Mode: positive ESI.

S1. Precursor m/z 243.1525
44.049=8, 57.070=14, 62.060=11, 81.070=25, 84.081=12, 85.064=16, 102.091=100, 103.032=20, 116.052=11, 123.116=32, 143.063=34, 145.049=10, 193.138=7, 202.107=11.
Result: Ion C12H23N2OS+, likely [M+H]+ of C12H22N2OS; structure open. It comes off at 9.4 min.
Peaks:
143.063 C6H11N2S+
123.116 C9H15+
116.052 C5H10NS+
103.032 C3H7N2S+
102.091 C5H12NO+
85.064 C5H9O+
84.081 C5H10N+
81.070 C6H9+
62.060 C2H8NO+
57.070 C4H9+
44.049 C2H6N+

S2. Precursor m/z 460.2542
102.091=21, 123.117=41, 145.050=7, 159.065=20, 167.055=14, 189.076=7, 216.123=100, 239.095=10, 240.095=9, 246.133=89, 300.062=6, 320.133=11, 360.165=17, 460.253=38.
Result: Small ions: 159.065 C7H11O4+, 145.050 C6H9O4+, 123.117 C9H15+, 102.091 C5H12NO+. No formula scored well. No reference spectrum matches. It comes off at 9.4 min.

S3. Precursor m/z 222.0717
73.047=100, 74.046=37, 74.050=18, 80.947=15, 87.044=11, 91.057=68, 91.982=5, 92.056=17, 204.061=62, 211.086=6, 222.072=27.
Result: Neutral losses: H2O to 204.061. No formula scored well. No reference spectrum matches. It comes off at 9.4 min.

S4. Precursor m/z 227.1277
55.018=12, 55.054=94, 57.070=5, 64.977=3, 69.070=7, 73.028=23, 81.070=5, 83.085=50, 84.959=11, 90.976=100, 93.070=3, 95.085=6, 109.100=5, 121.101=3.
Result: Ion C12H19O4+, likely [M+H]+ of C12H18O4; structure open. It comes off at 9.4 min.
Chance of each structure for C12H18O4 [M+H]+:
1,6-Bis(acryloyloxy)hexane, C=CC(=O)OCCCCCCOC(=O)C=C, p=0.30
(3-methyl-5-prop-2-enoyloxypentyl) prop-2-enoate, C=CC(=O)OCCC(C)CCOC(=O)C=C, p=0.08
5-prop-2-enoyloxyhexyl prop-2-enoate, C=CC(=O)OCCCCC(C)OC(=O)C=C, p=0.06
1-prop-2-enoyloxyhexyl prop-2-enoate, C=CC(=O)OC(CCCCC)OC(=O)C=C, p=0.05
2-prop-2-enoyloxyhexyl prop-2-enoate, C=CC(=O)OCC(CCCC)OC(=O)C=C, p=0.04
other, p=0.47
Peaks:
109.100 C8H13+
95.085 C7H11+
83.085 C6H11+
81.070 C6H9+
73.028 C3H5O2+
69.070 C5H9+
57.070 C4H9+
55.054 C4H7+
55.018 C3H3O+

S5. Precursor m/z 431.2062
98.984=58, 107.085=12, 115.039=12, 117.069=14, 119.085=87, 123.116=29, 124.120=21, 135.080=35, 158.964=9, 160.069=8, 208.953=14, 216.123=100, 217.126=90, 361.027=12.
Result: Tentative composition C24H31O7+. This spectrum alone may not be enough to confirm it. Much of the strong signal is not assigned to this ion. It comes off at 9.4 min.

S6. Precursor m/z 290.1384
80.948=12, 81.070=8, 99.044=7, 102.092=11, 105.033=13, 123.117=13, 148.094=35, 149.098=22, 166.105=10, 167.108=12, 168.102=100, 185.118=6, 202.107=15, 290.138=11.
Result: Tentatively Benzoylecgonine, CN1C2CCC1C(C(=O)O)C(OC(=O)c1ccccc1)C2 (C16H19NO4, [M+H]+). Class: Benzene and substituted derivatives. It comes off at 9.4 min.
Chance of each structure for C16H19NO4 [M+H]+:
Benzoylecgonine, CN1C2CCC1C(C(=O)O)C(OC(=O)c1ccccc1)C2, p=0.57
Norcocaine, COC(=O)C1C2CCC(CC1OC(=O)c1ccccc1)N2, p=0.21
other, p=0.22
Peaks:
290.138 C16H20NO4+ precursor
202.107 C9H16NO4+ loss of C7H4
185.118 C10H17O3+
168.102 C9H14NO2+
123.117 C9H15+
105.033 C7H5O+
102.092 C5H12NO+
99.044 C5H7O2+
81.070 C6H9+

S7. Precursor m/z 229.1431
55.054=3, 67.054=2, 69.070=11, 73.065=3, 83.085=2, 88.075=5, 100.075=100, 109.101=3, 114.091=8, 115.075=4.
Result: Tentative composition C12H21O4+. This spectrum alone may not be enough to confirm it. Much of the strong signal is not assigned to this ion. It comes off at 9.5 min.

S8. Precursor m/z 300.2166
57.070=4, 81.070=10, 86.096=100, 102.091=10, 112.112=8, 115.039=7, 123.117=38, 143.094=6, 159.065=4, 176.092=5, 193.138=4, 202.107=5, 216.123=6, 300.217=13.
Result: Tentative composition C16H30NO4+. It comes off at 9.5 min.
Chance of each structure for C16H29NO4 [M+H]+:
CC(=O)CCC(=O)OC1CC(C)(C)N(CCO)C(C)(C)C1, p=0.04
CCN1C(C)(C)CC(OC(=O)CCCC(=O)O)CC1(C)C (in silico), p=0.04
CCN1C(C)(C)CC(OC(=O)CCC(=O)OC)CC1(C)C, p=0.03
other, p=0.89
Peaks:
300.217 C16H30NO4+ precursor
216.123 C10H18NO4+ loss of C6H12
202.107 C9H16NO4+ loss of C7H14
176.092 C7H14NO4+
123.117 C9H15+
115.039 C5H7O3+
112.112 C7H14N+
102.091 C5H12NO+
86.096 C5H12N+
81.070 C6H9+

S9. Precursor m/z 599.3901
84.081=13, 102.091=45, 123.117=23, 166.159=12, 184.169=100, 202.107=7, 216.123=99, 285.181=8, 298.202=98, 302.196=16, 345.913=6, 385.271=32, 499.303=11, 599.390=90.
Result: Small ions: 123.117 C9H15+, 102.091 C5H12NO+, 84.081 C5H10N+. No formula scored well. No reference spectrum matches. It comes off at 9.5 min.

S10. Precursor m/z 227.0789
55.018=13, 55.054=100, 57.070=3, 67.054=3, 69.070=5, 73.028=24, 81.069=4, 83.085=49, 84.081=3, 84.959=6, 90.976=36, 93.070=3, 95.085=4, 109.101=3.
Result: Small ions: 73.028 C3H5O2+, 69.070 C5H9+, 55.054 C4H7+, 55.018 C3H3O+. No formula scored well. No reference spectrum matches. It comes off at 9.5 min.

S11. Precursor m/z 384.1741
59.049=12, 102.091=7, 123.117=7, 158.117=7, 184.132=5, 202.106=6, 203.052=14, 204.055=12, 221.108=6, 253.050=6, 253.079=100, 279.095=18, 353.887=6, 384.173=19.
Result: Likely Quetiapine, OCCOCCN1CCN(C2=Nc3ccccc3Sc3ccccc32)CC1 (C21H25N3O2S, [M+H]+). Class: Benzothiazepines. It comes off at 9.5 min.
Chance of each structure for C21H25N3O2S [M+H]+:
Quetiapine, OCCOCCN1CCN(C2=Nc3ccccc3Sc3ccccc32)CC1, p=0.71
other, p=0.29
Peaks:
384.173 C21H26N3O2S+ precursor
279.095 C17H15N2S+
253.079 C15H13N2S+
203.052 C12H11OS+
158.117 C8H16NO2+
123.117 C9H15+
102.091 C5H12NO+
59.049 C3H7O+

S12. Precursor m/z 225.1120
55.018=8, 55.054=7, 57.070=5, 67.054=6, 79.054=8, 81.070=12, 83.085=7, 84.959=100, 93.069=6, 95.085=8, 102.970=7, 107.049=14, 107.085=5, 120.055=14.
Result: Tentative composition C12H17O4+. Much of the strong signal is not assigned to this ion. It comes off at 9.5 min.

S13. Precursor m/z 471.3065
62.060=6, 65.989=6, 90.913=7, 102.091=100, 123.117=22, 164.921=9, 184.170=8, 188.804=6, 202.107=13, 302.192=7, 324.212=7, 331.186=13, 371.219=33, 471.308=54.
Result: Small ions: 123.117 C9H15+, 102.091 C5H12NO+, 62.060 C2H8NO+. No formula scored well. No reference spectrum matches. It comes off at 9.5 min.

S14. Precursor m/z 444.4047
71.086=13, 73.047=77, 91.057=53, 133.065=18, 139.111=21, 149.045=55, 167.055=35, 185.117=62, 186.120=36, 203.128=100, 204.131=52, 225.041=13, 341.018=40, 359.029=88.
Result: Ion C26H54NO4+, likely [M+NH4]+ of C26H50O4; structure open. Much of the strong signal is not assigned to this ion. It comes off at 9.5 min.

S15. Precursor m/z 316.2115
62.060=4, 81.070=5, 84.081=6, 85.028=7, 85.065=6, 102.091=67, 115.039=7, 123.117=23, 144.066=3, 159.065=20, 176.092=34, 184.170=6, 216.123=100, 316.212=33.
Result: Tentatively COC(=O)CCC(=O)OCCN1C(C)(C)CC(O)CC1(C)C (C16H29NO5, [M+H]+). It comes off at 9.5 min.
Chance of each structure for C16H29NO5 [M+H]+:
COC(=O)CCC(=O)OCCN1C(C)(C)CC(O)CC1(C)C, p=0.50
C=C(CC(=O)OC)OOCCN1C(C)(C)CC(O)CC1(C)C, p=0.06
COC(=O)CCC(=O)OCCN1C(C)(C)CCC(O)C1(C)C, p=0.03
other, p=0.41
Peaks:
316.212 C16H30NO5+ precursor
216.123 C10H18NO4+
184.170 C11H22NO+
176.092 C7H14NO4+
159.065 C7H11O4+
123.117 C9H15+
115.039 C5H7O3+
102.091 C5H12NO+
85.065 C5H9O+
85.028 C4H5O2+
84.081 C5H10N+
81.070 C6H9+

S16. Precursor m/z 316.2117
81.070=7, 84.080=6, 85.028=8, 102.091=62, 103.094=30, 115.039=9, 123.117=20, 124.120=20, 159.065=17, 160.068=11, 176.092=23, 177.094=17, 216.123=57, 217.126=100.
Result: Composition C16H30NO5+; not identified further. It comes off at 9.5 min.
Peaks:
216.123 C10H18NO4+
176.092 C7H14NO4+
159.065 C7H11O4+
123.117 C9H15+
115.039 C5H7O3+
102.091 C5H12NO+
85.028 C4H5O2+
84.080 C5H10N+
81.070 C6H9+

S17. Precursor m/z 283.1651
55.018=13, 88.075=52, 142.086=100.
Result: Tentative composition C14H23N2O4+. It comes off at 9.5 min.
Peaks:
142.086 C7H12NO2+
88.075 C4H10NO+
55.018 C3H3O+

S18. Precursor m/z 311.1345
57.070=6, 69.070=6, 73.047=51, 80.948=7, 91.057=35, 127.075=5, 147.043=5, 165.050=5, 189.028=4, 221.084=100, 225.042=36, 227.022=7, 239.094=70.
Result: Likely siloxane background ion. It comes off at 9.6 min.

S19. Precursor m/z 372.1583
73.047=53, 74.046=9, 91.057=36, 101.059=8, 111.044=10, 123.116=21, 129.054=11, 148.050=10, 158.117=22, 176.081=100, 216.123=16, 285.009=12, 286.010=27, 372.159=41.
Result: [M+H]+ of C19H22ClN5O: Trazodone, O=c1n(CCCN2CCN(c3cccc(Cl)c3)CC2)nc2ccccn12. It comes off at 9.6 min.

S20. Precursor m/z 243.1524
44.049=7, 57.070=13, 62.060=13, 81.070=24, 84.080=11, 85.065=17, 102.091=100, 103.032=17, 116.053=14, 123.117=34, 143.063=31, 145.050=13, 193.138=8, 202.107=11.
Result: Ion C12H23N2OS+, likely [M+H]+ of C12H22N2OS; structure open. It comes off at 9.6 min.
Peaks:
143.063 C6H11N2S+
123.117 C9H15+
116.053 C5H10NS+
103.032 C3H7N2S+
102.091 C5H12NO+
85.065 C5H9O+
84.080 C5H10N+
81.070 C6H9+
62.060 C2H8NO+
57.070 C4H9+
44.049 C2H6N+

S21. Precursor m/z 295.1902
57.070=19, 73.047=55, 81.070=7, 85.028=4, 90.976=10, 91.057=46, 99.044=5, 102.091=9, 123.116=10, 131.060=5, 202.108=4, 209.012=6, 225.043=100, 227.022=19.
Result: Likely siloxane background ion. It comes off at 9.6 min.

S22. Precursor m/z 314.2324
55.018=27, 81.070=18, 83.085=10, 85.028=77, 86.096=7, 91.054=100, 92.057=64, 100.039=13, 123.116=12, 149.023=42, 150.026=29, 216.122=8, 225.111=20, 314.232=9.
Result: Small ions: 123.116 C9H15+, 100.039 C4H6NO2+, 91.054 C7H7+, 86.096 C5H12N+, 85.028 C4H5O2+, 83.085 C6H11+, 81.070 C6H9+, 55.018 C3H3O+. No formula scored well. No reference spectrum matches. It comes off at 9.6 min.

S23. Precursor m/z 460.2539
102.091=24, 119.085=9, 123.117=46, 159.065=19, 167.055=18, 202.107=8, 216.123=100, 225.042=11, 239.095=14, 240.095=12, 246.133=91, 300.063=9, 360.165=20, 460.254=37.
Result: Ion C22H38NO9+, likely [M+H]+ of C22H37NO9; structure open. It comes off at 9.6 min.
Chance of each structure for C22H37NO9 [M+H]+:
COC(=O)CCC(=O)OC1CC(C)(C)N(CCOC(=O)CCC(=O)OCCO)C(C)(C)C1 (in silico), p=0.20
other, p=0.80
Peaks:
460.254 C22H38NO9+ precursor
360.165 C16H26NO8+
246.133 C11H20NO5+
225.042 C13H7NO3+•
216.123 C10H18NO4+
202.107 C9H16NO4+
167.055 C5H11O6+
159.065 C7H11O4+
123.117 C9H15+
119.085 C9H11+
102.091 C5H12NO+

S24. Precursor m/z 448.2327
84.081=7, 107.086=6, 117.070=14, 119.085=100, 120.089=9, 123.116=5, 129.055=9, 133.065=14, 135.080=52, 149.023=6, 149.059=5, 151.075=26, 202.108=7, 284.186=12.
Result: Tentative composition C24H34NO7+. It comes off at 9.6 min.
Peaks:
151.075 C9H11O2+
149.059 C9H9O2+
149.023 C8H5O3+
135.080 C9H11O+
133.065 C9H9O+
129.055 C6H9O3+
123.116 C9H15+
119.085 C9H11+
117.070 C9H9+
107.086 C8H11+

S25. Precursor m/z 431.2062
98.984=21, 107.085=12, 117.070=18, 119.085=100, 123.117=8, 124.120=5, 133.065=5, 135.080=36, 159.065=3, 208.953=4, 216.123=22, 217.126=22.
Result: Small ions: 135.080 C9H11O+, 123.117 C9H15+, 119.085 C9H11+, 117.070 C9H9+, 107.085 C8H11+. No formula scored well. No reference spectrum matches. It comes off at 9.6 min.

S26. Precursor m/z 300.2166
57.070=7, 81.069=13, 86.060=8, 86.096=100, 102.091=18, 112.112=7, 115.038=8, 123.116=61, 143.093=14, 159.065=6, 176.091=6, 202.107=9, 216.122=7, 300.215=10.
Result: Tentative composition C16H30NO4+. It comes off at 9.7 min.
Chance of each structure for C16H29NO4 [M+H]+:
CC(=O)CCC(=O)OC1CC(C)(C)N(CCO)C(C)(C)C1, p=0.04
CCN1C(C)(C)CC(OC(=O)CCCC(=O)O)CC1(C)C (in silico), p=0.04
CCN1C(C)(C)CC(OC(=O)CCC(=O)OC)CC1(C)C, p=0.03
other, p=0.89
Peaks:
300.215 C16H30NO4+ precursor
216.122 C10H18NO4+ loss of C6H12
202.107 C9H16NO4+ loss of C7H14
176.091 C7H14NO4+
159.065 C7H11O4+
123.116 C9H15+
115.038 C5H7O3+
112.112 C7H14N+
102.091 C5H12NO+
86.096 C5H12N+
86.060 C4H8NO+
81.069 C6H9+
57.070 C4H9+

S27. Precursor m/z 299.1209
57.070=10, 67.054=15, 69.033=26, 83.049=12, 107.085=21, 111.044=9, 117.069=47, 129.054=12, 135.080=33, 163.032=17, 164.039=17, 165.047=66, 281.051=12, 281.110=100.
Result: Ion C17H19N2OS+, likely [M+H]+ of C17H18N2OS; structure open. It comes off at 9.7 min.
Chance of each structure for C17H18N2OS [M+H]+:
Cc1ccc2nc(SCC(C)(O)c3ccccc3)[nH]c2c1, p=0.22
other, p=0.78
Peaks:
281.110 C17H17N2S+ loss of H2O
165.047 C8H9N2S+
164.039 C8H8N2S+•
163.032 C8H7N2S+
135.080 C9H11O+
117.069 C9H9+
107.085 C8H11+
83.049 C5H7O+
69.033 C4H5O+
67.054 C5H7+
57.070 C4H9+

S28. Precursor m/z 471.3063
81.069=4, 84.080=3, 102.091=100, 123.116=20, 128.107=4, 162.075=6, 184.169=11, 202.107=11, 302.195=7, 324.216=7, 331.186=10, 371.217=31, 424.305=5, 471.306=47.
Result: Tentative formulas, best first: C24H43N2O7+ (score 0.63, explains 95%). Assuming C24H43N2O7+: fragments: 371.217 C18H31N2O6+, 331.186 C15H27N2O6+, 324.216 C18H30NO4+, 302.195 C15H28NO5+, 202.107 C9H16NO4+, 184.169 C11H22NO+, 162.075 C6H12NO4+, 123.116 C9H15+, 102.091 C5H12NO+. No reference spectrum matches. It comes off at 9.7 min.

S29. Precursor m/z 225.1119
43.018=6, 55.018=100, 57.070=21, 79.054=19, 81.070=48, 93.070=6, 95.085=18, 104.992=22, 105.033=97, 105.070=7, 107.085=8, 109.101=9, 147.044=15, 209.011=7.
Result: Ion C12H17O4+, likely [M+H]+ of C12H16O4; structure open. It comes off at 9.7 min.
Chance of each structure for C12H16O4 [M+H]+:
(2-prop-2-enoyloxycyclohexyl) prop-2-enoate, C=CC(=O)OC1CCCCC1OC(=O)C=C, p=0.08
(4-prop-2-enoyloxycyclohexyl) prop-2-enoate, C=CC(=O)OC1CCC(OC(=O)C=C)CC1, p=0.08
(3-prop-2-enoyloxycyclohexyl) prop-2-enoate, C=CC(=O)OC1CCCC(OC(=O)C=C)C1, p=0.03
other, p=0.81
Peaks:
147.044 C9H7O2+ loss of C3H10O2
109.101 C8H13+
107.085 C8H11+
105.070 C8H9+
105.033 C7H5O+
95.085 C7H11+
93.070 C7H9+
81.070 C6H9+
79.054 C6H7+
57.070 C4H9+
55.018 C3H3O+
43.018 C2H3O+

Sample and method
Organism or sample type: Homo sapiens
Mass spectrometer: Orbitrap Eclipse
Sample metadata: material: plasma (NIST SRM 1950 reference material)
Project: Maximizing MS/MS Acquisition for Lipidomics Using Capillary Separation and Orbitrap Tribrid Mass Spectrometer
